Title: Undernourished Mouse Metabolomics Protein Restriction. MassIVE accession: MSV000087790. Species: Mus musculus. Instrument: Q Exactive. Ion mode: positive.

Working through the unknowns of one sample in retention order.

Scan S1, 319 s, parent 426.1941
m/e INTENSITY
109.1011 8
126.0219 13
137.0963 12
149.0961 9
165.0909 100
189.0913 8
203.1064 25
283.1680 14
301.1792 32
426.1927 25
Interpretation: Likely formula C21H31NO6S ([M+H]+, ion C21H32NO6S+). Confidence 0.81.
Assigned peaks: 109.1011: C8H13+; 126.0219: C2H8NO3S+; 137.0963: C9H13O+; 149.0961: C10H13O+; 165.0909: C10H13O2+; 189.0913: C12H13O2+; 203.1064: C13H15O2+; 283.1680: C19H23O2+; 301.1792: C19H25O3+; 426.1927: precursor

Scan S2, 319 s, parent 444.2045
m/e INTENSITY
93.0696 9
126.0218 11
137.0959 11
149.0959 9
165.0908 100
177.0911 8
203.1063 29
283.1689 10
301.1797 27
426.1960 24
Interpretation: Best ion formula, uncertain: C21H34NO7S+. This ion alone may not settle the call. Confidence 0.78.
Assigned peaks: 93.0696: C7H9+; 126.0218: C2H8NO3S+; 137.0959: C9H13O+; 149.0959: C10H13O+; 165.0908: C10H13O2+; 177.0911: C11H13O2+; 203.1063: C13H15O2+; 283.1689: C19H23O2+; 301.1797: C19H25O3+; 426.1960: C21H32NO6S+ (H2O lost)

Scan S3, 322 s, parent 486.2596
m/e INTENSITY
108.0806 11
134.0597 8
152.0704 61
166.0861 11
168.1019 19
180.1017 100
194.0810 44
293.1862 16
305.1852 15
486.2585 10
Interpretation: Likely formula C26H35N3O6 ([M+H]+, ion C26H36N3O6+). Confidence 0.78.
Ranked candidates for C26H35N3O6 [M+H]+: CCC1C(=O)NC(Cc2[nH]c(Cc3[nH]c(C=O)c(C)c3CCC(=O)O)c(CCC(=O)O)c2C)C1C (in silico) (12%); something else (88%)
Assigned peaks: 108.0806: C7H10N+; 134.0597: C8H8NO+; 152.0704: C8H10NO2+; 166.0861: C9H12NO2+; 168.1019: C9H14NO2+; 180.1017: C10H14NO2+; 194.0810: C10H12NO3+; 293.1862: C16H25N2O3+; 305.1852: C17H25N2O3+; 486.2585: precursor

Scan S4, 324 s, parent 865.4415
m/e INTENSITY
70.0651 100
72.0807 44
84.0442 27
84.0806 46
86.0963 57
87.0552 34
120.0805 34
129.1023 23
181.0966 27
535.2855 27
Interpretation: Small ions: 129.1023 C6H13N2O+, 120.0805 C8H10N+, 87.0552 C3H7N2O+, 86.0963 C5H12N+, 84.0806 C5H10N+, 84.0442 C4H6NO+, 72.0807 C4H10N+, 70.0651 C4H8N+. No formula scored well. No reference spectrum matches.

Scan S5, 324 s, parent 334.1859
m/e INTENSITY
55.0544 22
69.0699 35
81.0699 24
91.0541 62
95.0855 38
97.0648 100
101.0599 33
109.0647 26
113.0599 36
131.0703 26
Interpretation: Best ion formula, uncertain: C15H28NO7+. The call may need more than this one scan. Confidence 0.82.
Assigned peaks: 55.0544: C4H7+; 69.0699: C5H9+; 81.0699: C6H9+; 91.0541: C7H7+; 95.0855: C7H11+; 97.0648: C6H9O+; 101.0599: C5H9O2+; 109.0647: C7H9O+; 113.0599: C6H9O2+; 131.0703: C6H11O3+

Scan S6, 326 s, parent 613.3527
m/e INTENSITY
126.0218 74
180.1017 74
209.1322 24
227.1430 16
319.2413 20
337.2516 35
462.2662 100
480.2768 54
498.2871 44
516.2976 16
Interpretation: No formula scored well. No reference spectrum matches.

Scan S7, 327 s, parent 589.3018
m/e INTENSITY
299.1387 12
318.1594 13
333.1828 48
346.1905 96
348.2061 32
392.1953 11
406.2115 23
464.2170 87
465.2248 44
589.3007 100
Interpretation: Likely formula C33H40N4O6 ([M+H]+, ion C33H41N4O6+). Class: Tetrapyrroles and derivatives. Confidence 0.85.
Ranked candidates for C33H40N4O6 [M+H]+: CC=C1C(=CC2=NC(=Cc3[nH]c(CC4NC(=O)C(CC)=C4C)c(C)c3CCC(=O)O)C(CCC(=O)O)=C2C)NC(=O)C1C (in silico) (10%); something else (90%)
Assigned peaks: 299.1387: C17H19N2O3+; 318.1594: C20H20N3O+; 346.1905: C22H24N3O+; 348.2061: C22H26N3O+; 392.1953: C23H26N3O3+; 406.2115: C24H28N3O3+; 464.2170: C26H30N3O5+; 465.2248: C28H33O6+; 589.3007: precursor

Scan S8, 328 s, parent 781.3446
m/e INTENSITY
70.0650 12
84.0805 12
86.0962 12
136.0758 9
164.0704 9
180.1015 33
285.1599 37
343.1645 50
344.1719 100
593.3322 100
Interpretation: Small ions: 136.0758 C8H10NO+, 86.0962 C5H12N+, 84.0805 C5H10N+, 70.0650 C4H8N+. No formula scored well. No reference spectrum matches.

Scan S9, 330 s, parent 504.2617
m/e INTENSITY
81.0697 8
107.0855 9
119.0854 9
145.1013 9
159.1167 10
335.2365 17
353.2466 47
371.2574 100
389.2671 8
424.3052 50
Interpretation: The ion is C24H42NO8S+.

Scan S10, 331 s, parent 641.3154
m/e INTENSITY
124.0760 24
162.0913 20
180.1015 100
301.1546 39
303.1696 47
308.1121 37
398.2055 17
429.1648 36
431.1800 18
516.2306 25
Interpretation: Small ions: 124.0760 C7H10NO+. No formula scored well. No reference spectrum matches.

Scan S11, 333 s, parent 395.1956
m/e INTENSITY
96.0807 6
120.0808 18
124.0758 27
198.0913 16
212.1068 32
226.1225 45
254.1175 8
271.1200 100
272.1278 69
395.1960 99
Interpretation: Likely formula C23H26N2O4 ([M+H]+, ion C23H27N2O4+). A better scan would help confirm this. Confidence 0.71.
Assigned peaks: 96.0807: C6H10N+; 120.0808: C8H10N+; 124.0758: C7H10NO+; 198.0913: C13H12NO+; 212.1068: C14H14NO+; 226.1225: C15H16NO+; 254.1175: C16H16NO2+; 271.1200: C16H17NO3+•; 272.1278: C16H18NO3+; 395.1960: precursor

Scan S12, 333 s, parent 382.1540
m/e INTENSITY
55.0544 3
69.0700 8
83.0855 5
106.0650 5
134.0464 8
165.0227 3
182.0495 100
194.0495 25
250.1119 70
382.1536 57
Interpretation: [M+H]+ of C16H23N5O4S, probably CSc1nc(NCC=C(C)C)c2ncn(C3OC(CO)C(O)C3O)c2n1. Class: Purine nucleosides. Confidence 0.78.
Ranked candidates for C16H23N5O4S [M+H]+: CSc1nc(NCC=C(C)C)c2ncn(C3OC(CO)C(O)C3O)c2n1 (78%); something else (22%)
Assigned peaks: 69.0700: C5H9+ (piece *CC=C(C)C); 83.0855: C6H11+; 106.0650: C7H8N+; 134.0464: C5H4N5+; 182.0495: C6H8N5S+; 194.0495: C7H8N5S+; 250.1119: C11H16N5S+ (piece *n1cnc2c(NCC=C(C)C)nc(SC)nc21); 382.1536: precursor

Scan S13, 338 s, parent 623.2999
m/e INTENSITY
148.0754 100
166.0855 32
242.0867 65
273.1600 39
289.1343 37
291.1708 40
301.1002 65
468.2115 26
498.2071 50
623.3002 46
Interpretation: Ranked ion formulas (unconfirmed): C31H47N2O9S+ (92% of fragment height). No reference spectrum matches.

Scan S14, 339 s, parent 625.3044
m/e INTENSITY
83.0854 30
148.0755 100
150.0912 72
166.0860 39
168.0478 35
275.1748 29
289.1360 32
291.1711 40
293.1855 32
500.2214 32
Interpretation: Likely formula C33H44N4O6S ([M+H]+, ion C33H45N4O6S+). Class: Tetrapyrroles and derivatives. Confidence 0.75.
Assigned peaks: 83.0854: C6H11+; 148.0755: C9H10NO+; 150.0912: C9H12NO+; 166.0860: C9H12NO2+; 168.0478: C8H10NOS+; 275.1748: C16H23N2O2+; 289.1360: C16H21N2OS+; 291.1711: C16H23N2O3+; 293.1855: C16H25N2O3+; 500.2214: C26H34N3O5S+

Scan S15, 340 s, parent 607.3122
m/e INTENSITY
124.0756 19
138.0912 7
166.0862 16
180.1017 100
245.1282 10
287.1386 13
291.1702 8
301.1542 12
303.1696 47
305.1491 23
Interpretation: Best ion formula, uncertain: C33H43N4O7+. Class: Tetrapyrroles and derivatives. Confidence 0.82.
Assigned peaks: 124.0756: C7H10NO+; 138.0912: C8H12NO+; 166.0862: C9H12NO2+; 180.1017: C10H14NO2+; 245.1282: C14H17N2O2+; 287.1386: C16H19N2O3+; 291.1702: C16H23N2O3+; 301.1542: C17H21N2O3+; 303.1696: C17H23N2O3+; 305.1491: C16H21N2O4+

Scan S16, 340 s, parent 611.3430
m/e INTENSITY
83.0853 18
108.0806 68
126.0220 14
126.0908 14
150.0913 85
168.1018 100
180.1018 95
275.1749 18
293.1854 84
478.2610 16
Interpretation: Likely formula C33H46N4O7 ([M+H]+, ion C33H47N4O7+). Confidence 0.81.
Assigned peaks: 83.0853: C6H11+; 108.0806: C7H10N+; 126.0908: C7H12NO+; 150.0913: C9H12NO+; 168.1018: C9H14NO2+; 180.1018: C10H14NO2+; 275.1749: C16H23N2O2+; 293.1854: C16H25N2O3+

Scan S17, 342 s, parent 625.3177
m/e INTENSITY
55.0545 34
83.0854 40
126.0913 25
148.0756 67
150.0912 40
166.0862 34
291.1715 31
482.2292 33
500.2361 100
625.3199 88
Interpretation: Small ions: 83.0854 C6H11+, 55.0545 C4H7+. No formula scored well. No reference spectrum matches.

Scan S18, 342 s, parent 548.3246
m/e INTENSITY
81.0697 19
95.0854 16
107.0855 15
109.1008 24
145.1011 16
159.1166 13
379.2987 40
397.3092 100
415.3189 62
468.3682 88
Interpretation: The ion is C27H50NO8S+. Class: Steroids and steroid derivatives. Confidence 1.00.
Assigned peaks: 81.0697: C6H9+; 95.0854: C7H11+; 107.0855: C8H11+; 109.1008: C8H13+; 145.1011: C11H13+; 159.1166: C12H15+; 468.3682: C27H50NO5+ (SO3 lost)

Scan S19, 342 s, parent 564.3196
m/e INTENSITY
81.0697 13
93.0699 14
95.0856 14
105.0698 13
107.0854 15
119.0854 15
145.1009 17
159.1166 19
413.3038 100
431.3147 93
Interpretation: Likely formula C27H46O9S ([M+NH4]+, ion C27H50NO9S+).

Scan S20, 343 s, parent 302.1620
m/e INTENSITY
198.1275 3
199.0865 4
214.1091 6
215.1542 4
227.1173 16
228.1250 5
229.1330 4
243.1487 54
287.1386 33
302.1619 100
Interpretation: No formula scored well. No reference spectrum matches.

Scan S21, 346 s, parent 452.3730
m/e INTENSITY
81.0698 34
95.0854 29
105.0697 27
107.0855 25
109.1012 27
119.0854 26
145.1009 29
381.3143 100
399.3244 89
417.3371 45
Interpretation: Likely formula C27H46O4 ([M+NH4]+, ion C27H50NO4+). Class: Steroids and steroid derivatives. Confidence 0.95.
Ranked candidates for C27H46O4 [M+NH4]+: 3alpha,7alpha,12alpha-trihydroxy-5beta-cholestan-26-al, CC(C=O)CCCC(C)C1CCC2C3C(O)CC4CC(O)CCC4(C)C3CC(O)C12C (12%); 5-Cholestene-3beta,7alpha,12alpha,25-tetrol, CC(CCCC(C)(C)O)C1CCC2C3C(O)C=C4CC(O)CCC4(C)C3CC(O)C12C (4%); CC(CCC(O)C(C)(C)O)C1CCC2C3C(O)CC4CC(=O)CCC4(C)C3CCC12C (3%); something else (81%)
Assigned peaks: 81.0698: C6H9+; 95.0854: C7H11+; 105.0697: C8H9+; 107.0855: C8H11+; 109.1012: C8H13+; 119.0854: C9H11+; 145.1009: C11H13+; 381.3143: C27H41O+ (H9NO3 lost); 399.3244: C27H43O2+ (2 H2O + NH3 lost); 417.3371: C27H45O3+ (H2O + NH3 lost)

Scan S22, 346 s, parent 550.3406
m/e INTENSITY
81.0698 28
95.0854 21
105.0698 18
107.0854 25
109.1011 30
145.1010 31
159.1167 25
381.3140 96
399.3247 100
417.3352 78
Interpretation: The ion is C27H52NO8S+. Class: Steroids and steroid derivatives. Confidence 0.99.
Assigned peaks: 81.0698: C6H9+; 95.0854: C7H11+; 105.0698: C8H9+; 107.0854: C8H11+; 109.1011: C8H13+; 145.1010: C11H13+; 159.1167: C12H15+

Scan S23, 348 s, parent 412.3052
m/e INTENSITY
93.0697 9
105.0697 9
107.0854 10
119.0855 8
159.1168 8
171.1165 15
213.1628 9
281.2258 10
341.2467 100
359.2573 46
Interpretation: [M+NH4]+ of C23H38O5; best candidate, uncertain: Norcholic acid, CC(CC(=O)O)C1CCC2C3C(O)CC4CC(O)CCC4(C)C3CC(O)C12C. Confidence 0.52.
Ranked candidates for C23H38O5 [M+NH4]+: Norcholic acid, CC(CC(=O)O)C1CCC2C3C(O)CC4CC(O)CCC4(C)C3CC(O)C12C (52%); CC(CCC(=O)O)C1CCC2C1C(O)CC1C2C(O)CC2CC(O)CCC21C (8%); CC(CCC(=O)O)C1CCC2C3C(O)CC4CC(O)CCC4C3CC(O)C12C (5%); Noravicholic acid, CC(CC(=O)O)C1C(O)CC2C3C(O)CC4CC(O)CCC4(C)C3CCC21C (4%); CC(CCC(=O)O)C1C(O)CC2C1CCC1C2C(O)CC2CC(O)CCC21C (4%); something else (27%)
Assigned peaks: 93.0697: C7H9+; 105.0697: C8H9+; 107.0854: C8H11+; 119.0855: C9H11+; 159.1168: C12H15+; 171.1165: C13H15+; 213.1628: C16H21+; 281.2258: C21H29+; 341.2467: C23H33O2+ (H9NO3 lost); 359.2573: C23H35O3+ (2 H2O + NH3 lost)

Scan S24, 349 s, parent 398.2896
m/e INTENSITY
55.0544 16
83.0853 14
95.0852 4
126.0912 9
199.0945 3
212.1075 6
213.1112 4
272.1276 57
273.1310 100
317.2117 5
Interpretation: The ion is C22H40NO5+. A better scan would help confirm this. Some main peaks are unassigned, so the spectrum may be mixed.

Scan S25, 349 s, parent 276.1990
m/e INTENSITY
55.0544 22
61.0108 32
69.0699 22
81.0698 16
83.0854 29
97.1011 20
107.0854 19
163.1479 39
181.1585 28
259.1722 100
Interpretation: Best ion formula, uncertain: C14H30NO2S+. A better scan would help confirm this. Confidence 0.74.
Ranked candidates for C14H26O2S [M+NH4]+: CCCCCCCCCC1CC(=O)OCCS1 (in silico) (10%); something else (90%)
Assigned peaks: 55.0544: C4H7+; 61.0108: C2H5S+; 69.0699: C5H9+; 81.0698: C6H9+; 83.0854: C6H11+; 97.1011: C7H13+; 107.0854: C8H11+; 163.1479: C12H19+; 181.1585: C12H21O+ (C2H9NOS lost); 259.1722: C14H27O2S+ (NH3 lost)

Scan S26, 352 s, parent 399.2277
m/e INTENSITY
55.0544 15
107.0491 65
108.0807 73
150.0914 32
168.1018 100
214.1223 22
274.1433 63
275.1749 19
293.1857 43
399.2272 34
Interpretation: Likely formula C23H30N2O4 ([M+H]+, ion C23H31N2O4+). Confidence 0.81.
Assigned peaks: 55.0544: C4H7+; 107.0491: C7H7O+; 108.0807: C7H10N+; 150.0914: C9H12NO+; 168.1018: C9H14NO2+; 214.1223: C14H16NO+; 274.1433: C16H20NO3+; 275.1749: C16H23N2O2+; 293.1857: C16H25N2O3+; 399.2272: precursor

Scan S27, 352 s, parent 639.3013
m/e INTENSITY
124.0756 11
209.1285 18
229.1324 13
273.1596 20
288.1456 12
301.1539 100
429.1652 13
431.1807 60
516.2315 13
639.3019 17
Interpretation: No formula scored well. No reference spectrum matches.

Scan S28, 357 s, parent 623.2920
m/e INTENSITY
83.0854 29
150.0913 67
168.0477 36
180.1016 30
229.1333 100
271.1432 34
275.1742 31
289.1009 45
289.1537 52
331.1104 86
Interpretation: Best ion formula, uncertain: C33H43N4O6S+. Confidence 0.65.
Assigned peaks: 83.0854: C6H11+; 150.0913: C9H12NO+; 168.0477: C8H10NOS+; 180.1016: C10H14NO2+; 229.1333: C14H17N2O+; 275.1742: C16H23N2O2+; 289.1537: C16H21N2O3+

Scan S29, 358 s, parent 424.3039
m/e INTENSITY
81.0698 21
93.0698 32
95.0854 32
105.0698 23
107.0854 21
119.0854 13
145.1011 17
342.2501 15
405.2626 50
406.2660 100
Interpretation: Likely formula C24H38O5 ([M+NH4]+, ion C24H42NO5+). Class: Steroids and steroid derivatives. Confidence 0.95.
Ranked candidates for C24H38O5 [M+NH4]+: 3-Dehydrocholic acid, CC(CCC(=O)O)C1CCC2C3C(O)CC4CC(=O)CCC4(C)C3CC(O)C12C (16%); something else (84%)
Assigned peaks: 81.0698: C6H9+; 93.0698: C7H9+; 95.0854: C7H11+; 105.0698: C8H9+; 107.0854: C8H11+; 119.0854: C9H11+; 145.1011: C11H13+

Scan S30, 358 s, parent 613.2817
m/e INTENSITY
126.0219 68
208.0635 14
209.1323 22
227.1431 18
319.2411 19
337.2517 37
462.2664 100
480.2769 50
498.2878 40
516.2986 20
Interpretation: Tentatively 3-Sulfocholyltaurine, CC(CCC(=O)NCCS(=O)(=O)O)C1CCC2C3C(O)CC4CC(OS(=O)(=O)O)CCC4(C)C3CC(O)C12C or a related isomer (C26H45NO10S2, [M+NH4]+). Class: Steroids and steroid derivatives. Confidence 0.52.
Ranked candidates for C26H45NO10S2 [M+NH4]+: 3-Sulfocholyltaurine, CC(CCC(=O)NCCS(=O)(=O)O)C1CCC2C3C(O)CC4CC(OS(=O)(=O)O)CCC4(C)C3CC(O)C12C (26%); CC(CCC(=O)NCCS(=O)(=O)O)C1CCC2C3C(OS(=O)(=O)O)CC4CC(O)CCC4(C)C3CC(O)C12C (16%); something else (58%)
Assigned peaks: 126.0219: C2H8NO3S+; 208.0635: C7H14NO4S+; 227.1431: C16H19O+; 516.2986: C26H46NO7S+ (H3NO3S lost)

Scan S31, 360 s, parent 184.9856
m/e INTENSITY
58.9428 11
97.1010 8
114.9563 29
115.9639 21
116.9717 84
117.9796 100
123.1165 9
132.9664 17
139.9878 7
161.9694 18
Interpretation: Reads as inorganic or metal-containing ion. Confidence 0.80.

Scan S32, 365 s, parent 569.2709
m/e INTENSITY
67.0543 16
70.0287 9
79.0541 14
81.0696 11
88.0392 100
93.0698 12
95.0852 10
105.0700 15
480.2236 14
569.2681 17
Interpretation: Likely formula C28H44N2O6S2 ([M+H]+, ion C28H45N2O6S2+). Confidence 0.77.
Assigned peaks: 67.0543: C5H7+; 70.0287: C3H4NO+; 79.0541: C6H7+; 81.0696: C6H9+; 88.0392: C3H6NO2+; 93.0698: C7H9+; 95.0852: C7H11+; 105.0700: C8H9+; 480.2236: C25H38NO4S2+ (C3H7NO2 lost); 569.2681: precursor

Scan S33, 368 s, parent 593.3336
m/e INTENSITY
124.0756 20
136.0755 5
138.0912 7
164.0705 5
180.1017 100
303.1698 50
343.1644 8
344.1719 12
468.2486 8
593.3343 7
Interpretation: [M+H]+ of C33H44N4O6, probably Urobilinogen, CCC1=C(C)C(Cc2[nH]c(Cc3[nH]c(CC4NC(=O)C(C)=C4CC)c(C)c3CCC(=O)O)c(CCC(=O)O)c2C)NC1=O. Class: Tetrapyrroles and derivatives. Confidence 0.71.
Ranked candidates for C33H44N4O6 [M+H]+: Urobilinogen, CCC1=C(C)C(Cc2[nH]c(Cc3[nH]c(CC4NC(=O)C(C)=C4CC)c(C)c3CCC(=O)O)c(CCC(=O)O)c2C)NC1=O (71%); CCC1=C(C)C(Cc2[nH]c(Cc3[nH]c(CC4NC(=O)C(CC)=C4C)c(C)c3CCC(=O)O)c(CCC(=O)O)c2C)NC1=O (6%); something else (23%)
Assigned peaks: 124.0756: C7H10NO+; 136.0755: C8H10NO+; 138.0912: C8H12NO+; 164.0705: C9H10NO2+; 180.1017: C10H14NO2+; 303.1698: C17H23N2O3+; 343.1644: C19H23N2O4+; 344.1719: C19H24N2O4+•; 468.2486: C26H34N3O5+; 593.3343: precursor

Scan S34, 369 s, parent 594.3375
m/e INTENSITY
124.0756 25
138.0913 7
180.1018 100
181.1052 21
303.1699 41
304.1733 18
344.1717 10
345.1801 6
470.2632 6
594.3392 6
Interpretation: Best ion formula, uncertain: C33H45N4O6+. What was isolated is the M+1 isotope of that ion. Confidence 0.70.
